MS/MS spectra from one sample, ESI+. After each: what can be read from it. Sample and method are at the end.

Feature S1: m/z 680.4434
{"peaks": [[89.0603,1.000,"C4H9O2+"],[133.0861,0.622,"C6H13O3+"],[177.1123,0.232,"C8H17O4+"],[59.0500,0.191,"C3H7O+"],[87.0447,0.142,"C4H7O2+"],[100.1126,0.120],[70.0659,0.076],[182.1541,0.054,"C11H20NO+"],[210.1494,0.046,"C12H20NO2+"],[547.3341,0.046,"C24H51O13+"]]}
ID: [M+NH4]+ of C30H62O15; a weak lead is OCCOCCOCCOCCOCCOCCOCCCCOCCOCCOCCOCCOCCOCCOCCO or something close to it. Likely class: Organooxygen compounds. CE 27.5.
Structure candidates for C30H62O15 [M+NH4]+, most likely first: CCOCCOCCOCCOCCOCCOCCOCCOCCOCCOCCOCCOCCOCCOCCO: 30% | OCCOCCOCCOCCOCCOCCOCCCCOCCOCCOCCOCCOCCOCCOCCO: 17% | something else: 53%

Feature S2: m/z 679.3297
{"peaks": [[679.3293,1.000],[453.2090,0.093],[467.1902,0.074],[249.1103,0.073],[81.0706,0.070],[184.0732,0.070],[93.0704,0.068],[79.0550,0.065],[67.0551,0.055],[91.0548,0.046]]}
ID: Fragments with one fitting formula: 93.0704 C7H9+, 91.0548 C7H7+. No formula scored well. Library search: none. CE 27.5.

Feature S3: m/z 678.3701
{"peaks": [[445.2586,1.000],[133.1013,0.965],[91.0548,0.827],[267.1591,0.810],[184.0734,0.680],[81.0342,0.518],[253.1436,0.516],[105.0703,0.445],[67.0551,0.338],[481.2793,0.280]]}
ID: Fragments with one fitting formula: 133.1013 C10H13+, 105.0703 C8H9+, 91.0548 C7H7+. No formula scored well. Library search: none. CE 27.5.

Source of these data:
Study organism: Tamarindus indica
MS platform: Q Exactive
Data set: Reference metabolome of Tamarindus indica, several tissues, redundant spectra removed
